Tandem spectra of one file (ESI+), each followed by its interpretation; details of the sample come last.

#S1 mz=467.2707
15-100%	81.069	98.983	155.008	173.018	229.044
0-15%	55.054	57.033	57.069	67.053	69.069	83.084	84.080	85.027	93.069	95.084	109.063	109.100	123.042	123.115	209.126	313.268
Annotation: Small ions: 69.069 C5H9+, 67.053 C5H7+, 57.033 C3H5O+, 55.054 C4H7+. No confident formula. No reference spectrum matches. RT 342 s.

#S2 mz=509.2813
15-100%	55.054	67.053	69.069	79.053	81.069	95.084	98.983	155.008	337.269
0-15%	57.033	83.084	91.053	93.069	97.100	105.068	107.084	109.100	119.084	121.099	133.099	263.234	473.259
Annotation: Small ions: 69.069 C5H9+, 67.053 C5H7+, 57.033 C3H5O+, 55.054 C4H7+. No confident formula. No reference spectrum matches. RT 357 s.

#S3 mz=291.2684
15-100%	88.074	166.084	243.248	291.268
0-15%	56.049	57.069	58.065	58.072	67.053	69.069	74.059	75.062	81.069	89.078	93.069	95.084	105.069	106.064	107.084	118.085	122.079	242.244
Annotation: Small ions: 105.069 C8H9+, 69.069 C5H9+, 58.065 C3H8N+, 57.069 C4H9+, 56.049 C3H6N+. No confident formula. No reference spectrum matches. RT 352 s.

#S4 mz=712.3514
15-100%	70.065 [C4H8N+]	470.223
0-15%	84.044 [C4H6NO+]	84.080 [C5H10N+]	86.096 [C5H12N+]	102.055 [C4H8NO2+]	127.086 [C6H11N2O+]	155.082 [C7H11N2O2+]	187.107 [C8H15N2O3+]	199.108 [C9H15N2O3+]	215.139	227.101	244.128	284.124	712.345 [C29H51N7NaO12+ (precursor)]
Annotation: Tentative composition C29H51N7NaO12+. This ion alone may not settle the call. RT 230 s.

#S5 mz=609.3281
15-100%	124.076 [C7H10NO+]	180.102 [C10H14NO2+]	303.170 [C17H23N2O3+]	466.231 [C26H32N3O5+ (C7H13NO2 lost)]
0-15%	70.065 [C4H8N+]	81.069 [C6H9+]	84.081 [C5H10N+]	116.070 [C5H10NO2+]	120.080 [C8H10N+]	136.076 [C8H10NO+]	138.091 [C8H12NO+]	181.105	182.080 [C9H12NO3+]	186.931	300.017	301.154 [C17H21N2O3+]	344.172	359.159 [C19H23N2O5+]	476.283	484.246	582.537	591.317 [C33H43N4O6+ (H2O lost)]
Annotation: C33H45N4O7+; most likely C33H44N4O7 as [M+H]+. No structure assigned. Class: Tetrapyrroles and derivatives. RT 312 s.
Ranked candidates for C33H44N4O7 [M+H]+: CCC1=C(C)C(Cc2[nH]c(Cc3[nH]c(CC4NC(=O)C(C)=C4CCO)c(C)c3CCC(=O)O)c(CCC(=O)O)c2C)NC1=O, p=0.30 | CC=C1C(=O)NC(Cc2[nH]c(Cc3[nH]c(=CC4NC(=O)C(C)C4CC)c(=CO)c3CCC(=O)O)c(CCC(=O)O)c2C)C1C, p=0.05 | none of these, p=0.65

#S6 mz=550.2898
15-100%	107.049 [C7H7O+]	110.096 [C7H12N+]	134.096 [C9H12N+]	162.091 [C10H12NO+]	206.117 [C12H16NO2+]	219.149 [C13H19N2O+]	366.217
0-15%	70.065 [C4H8N+]	82.111	84.081 [C5H10N+]	86.060 [C4H8NO+]	86.096 [C5H12N+]	110.071 [C5H8N3+]	116.071 [C5H10NO2+]	120.081 [C8H10N+]	248.275	259.166	295.838	384.227	504.281 [C28H39N3NaO4+ (CH2O2 lost)]	514.269	532.283
Annotation: Tentative composition C29H41N3NaO6+. This ion alone may not settle the call. RT 292 s.

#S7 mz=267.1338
15-100%	72.081 [C4H10N+ (C9H9NO4 lost)]	96.044 [C5H6NO+ (C8H13NO3 lost)]	137.059 [C8H9O2+ (C5H10N2O2 lost)]	221.128 [C12H17N2O2+ (CH2O2 lost)]	250.143	267.133 [C13H19N2O4+ (precursor)]
0-15%	69.070 [C5H9+ (C8H10N2O4 lost)]	70.065 [C4H8N+ (C9H11NO4 lost)]	74.060 [C3H8NO+ (C10H11NO3 lost)]	81.070 [C6H9+ (C7H10N2O4 lost)]	82.065 [C5H8N+ (C8H11NO4 lost)]	84.081 [C5H10N+ (C8H9NO4 lost)]	86.060 [C4H8NO+ (C9H11NO3 lost)]	86.096 [C5H12N+ (C8H7NO4 lost)]	98.096 [C6H12N+ (C7H7NO4 lost)]	99.044 [C5H7O2+ (C8H12N2O2 lost)]	120.081 [C8H10N+ (C5H9NO4 lost)]	124.075 [C7H10NO+ (C6H9NO3 lost)]	161.107 [C10H13N2+ (C3H6O4 lost)]	162.091 [C10H12NO+ (C3H7NO3 lost)]	179.069 [C10H11O3+ (C3H8N2O lost)]	179.119
Annotation: C13H19N2O4+; most likely C13H18N2O4 as [M+H]+. No structure assigned. RT 197 s.

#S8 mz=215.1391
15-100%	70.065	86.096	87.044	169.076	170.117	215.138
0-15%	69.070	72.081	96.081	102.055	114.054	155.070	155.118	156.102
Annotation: C10H19N2O3+; most likely C10H18N2O3 as [M+H]+. No structure assigned. RT 203 s.

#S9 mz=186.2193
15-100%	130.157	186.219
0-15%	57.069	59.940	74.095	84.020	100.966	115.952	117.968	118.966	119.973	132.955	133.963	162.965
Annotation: Precursor loses C4H8 to 130.157. Small ions: 57.069 C4H9+. No confident formula. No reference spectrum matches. RT 329 s.

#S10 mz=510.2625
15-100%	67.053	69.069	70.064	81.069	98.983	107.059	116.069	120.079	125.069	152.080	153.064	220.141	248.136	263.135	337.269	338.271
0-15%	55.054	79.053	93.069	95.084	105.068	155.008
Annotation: Small ions: 70.064 C4H8N+, 69.069 C5H9+, 67.053 C5H7+, 55.054 C4H7+. No confident formula. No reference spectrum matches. RT 349 s.

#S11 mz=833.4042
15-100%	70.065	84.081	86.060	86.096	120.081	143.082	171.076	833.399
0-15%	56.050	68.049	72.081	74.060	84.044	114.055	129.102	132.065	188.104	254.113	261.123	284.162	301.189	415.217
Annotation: Small ions: 171.076 C7H11N2O3+, 143.082 C6H11N2O2+, 132.065 C5H10NO3+, 120.081 C8H10N+, 114.055 C5H8NO2+, 86.096 C5H12N+, 86.060 C4H8NO+, 84.081 C5H10N+, 84.044 C4H6NO+, 74.060 C3H8NO+, 72.081 C4H10N+, 70.065 C4H8N+, 68.049 C4H6N+, 56.050 C3H6N+. No confident formula. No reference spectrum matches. RT 228 s.

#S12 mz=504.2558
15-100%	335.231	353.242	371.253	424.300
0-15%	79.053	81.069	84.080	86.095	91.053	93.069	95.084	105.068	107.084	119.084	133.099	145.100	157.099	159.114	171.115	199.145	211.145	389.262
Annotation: Precursor loses SO3 to 424.300. No confident formula. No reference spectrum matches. RT 329 s.

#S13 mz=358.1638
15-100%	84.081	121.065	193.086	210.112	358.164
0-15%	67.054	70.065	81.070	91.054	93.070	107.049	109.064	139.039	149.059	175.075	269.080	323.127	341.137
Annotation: Formula candidates: C20H24NO5+ 0.79. If C20H24NO5+: peaks explained: 341.137 C20H21O5+, 323.127 C20H19O4+, 269.080 C16H13O4+, 210.112 C11H16NO3+, 193.086 C11H13O3+, 175.075 C11H11O2+, 149.059 C9H9O2+, 139.039 C7H7O3+, 121.065 C8H9O+, 109.064 C7H9O+, 107.049 C7H7O+, 93.070 C7H9+, 91.054 C7H7+, 81.070 C6H9+, 67.054 C5H7+. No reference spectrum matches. RT 280 s.

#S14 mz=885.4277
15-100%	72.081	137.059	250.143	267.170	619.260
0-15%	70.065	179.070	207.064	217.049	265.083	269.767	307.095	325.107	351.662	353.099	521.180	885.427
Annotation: Small ions: 72.081 C4H10N+, 70.065 C4H8N+. No confident formula. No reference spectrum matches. RT 309 s.

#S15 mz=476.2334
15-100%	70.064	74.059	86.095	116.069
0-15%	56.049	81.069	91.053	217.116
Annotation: Small ions: 70.064 C4H8N+, 56.049 C3H6N+. No confident formula. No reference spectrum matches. RT 333 s.

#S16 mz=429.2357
15-100%	70.065 [C4H8N+]	84.081 [C5H10N+]	86.096 [C5H12N+]	102.055 [C4H8NO2+]	116.070 [C5H10NO2+]	128.070 [C6H10NO2+]	144.065 [C6H10NO3+]	173.092 [C7H13N2O3+]	187.107 [C8H15N2O3+]	201.087 [C8H13N2O4+]	215.139 [C10H19N2O3+]	229.154 [C11H21N2O3+]	314.170 [C14H24N3O5+ (C5H9NO2 lost)]
0-15%	69.070 [C5H9+]	72.081 [C4H10N+]	130.086 [C6H12NO2+]	156.065 [C7H10NO3+]	156.102 [C8H14NO2+]	243.134 [C11H19N2O4+ (C8H14N2O3 lost)]	269.149 [C13H21N2O4+ (C6H12N2O3 lost)]	283.061	429.240
Annotation: C19H33N4O7+; most likely C19H32N4O7 as [M+H]+. No structure assigned. RT 223 s.

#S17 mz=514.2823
15-100%	79.054 [C6H7+]	81.070 [C6H9+]	84.081 [C5H10N+]	93.070 [C7H9+]	95.085 [C7H11+]	105.070 [C8H9+]	107.086 [C8H11+]	112.112 [C7H14N+]	119.085 [C9H11+]	126.022 [C2H8NO3S+]	133.101 [C10H13+]	157.100 [C12H13+]	171.117 [C13H15+]	208.064 [C7H14NO4S+]	211.148 [C16H19+]	229.158 [C16H21O+]	243.174 [C17H23O+]	335.235 [C24H31O+ (C2H13NO6S lost)]	353.244	460.248 [C23H40O7S+•]	478.261 [C26H40NO5S+ (2 H2O lost)]	496.269
Annotation: C26H44NO7S+; most likely C26H43NO7S as [M+H]+. No structure assigned. RT 308 s.
Ranked candidates for C26H43NO7S [M+H]+: 7-oxo-taurodeoxycholate, CC(CCC(=O)NCCS(=O)(=O)O)C1CCC2C3C(=O)CC4CC(O)CCC4(C)C3CC(O)C12C, p=0.07 | CC(CCC(=O)NCCS(=O)(=O)O)C1CCC2C3C(=O)C(O)C4CC(O)CCC4(C)C3CCC12C (in silico), p=0.06 | none of these, p=0.87

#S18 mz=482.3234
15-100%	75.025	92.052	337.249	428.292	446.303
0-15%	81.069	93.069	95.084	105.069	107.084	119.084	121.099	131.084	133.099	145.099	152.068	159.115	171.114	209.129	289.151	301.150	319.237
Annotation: Precursor loses 2 H2O to 446.303, 3 H2O to 428.292. No confident formula. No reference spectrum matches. RT 373 s.

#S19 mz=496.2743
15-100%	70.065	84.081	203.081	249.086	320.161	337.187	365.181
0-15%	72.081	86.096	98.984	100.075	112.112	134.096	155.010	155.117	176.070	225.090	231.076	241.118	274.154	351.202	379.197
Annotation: Small ions: 134.096 C9H12N+, 112.112 C7H14N+, 100.075 C5H10NO+, 86.096 C5H12N+, 84.081 C5H10N+, 72.081 C4H10N+, 70.065 C4H8N+. No confident formula. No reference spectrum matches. RT 255 s.

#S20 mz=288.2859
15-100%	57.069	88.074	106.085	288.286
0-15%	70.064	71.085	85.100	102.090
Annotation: Small ions: 71.085 C5H11+, 70.064 C4H8N+, 57.069 C4H9+. No confident formula. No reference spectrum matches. RT 356 s.

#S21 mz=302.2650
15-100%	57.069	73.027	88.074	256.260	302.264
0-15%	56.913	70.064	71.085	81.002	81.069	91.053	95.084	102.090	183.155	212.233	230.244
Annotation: Precursor loses CH2O2 to 256.260. Small ions: 71.085 C5H11+, 57.069 C4H9+. No confident formula. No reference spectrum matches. RT 358 s.

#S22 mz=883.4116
15-100%	72.081 [C4H10N+]	137.059 [C8H9O2+]	293.149 [C15H21N2O4+]	308.067	351.085	617.249 [C34H37N2O9+]
0-15%	70.065 [C4H8N+]	84.080 [C5H10N+]	98.060 [C5H8NO+]	115.086 [C5H11N2O+]	119.050 [C8H7O+]	134.129 [C5H16N3O+]	177.054 [C10H9O3+]	179.070 [C10H11O3+]	250.143 [C14H20NO3+]	265.048 [C16H9O4+]	267.168	293.044	323.091	325.108	422.158	439.187 [C24H27N2O6+]
Annotation: Tentative composition C48H59N4O12+. RT 313 s.

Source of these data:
Organism: Mus musculus
Instrument: Q Exactive
Sample: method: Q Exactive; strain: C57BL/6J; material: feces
Dataset: Hyperglycemic Gut Antibiotic Resilience
Repository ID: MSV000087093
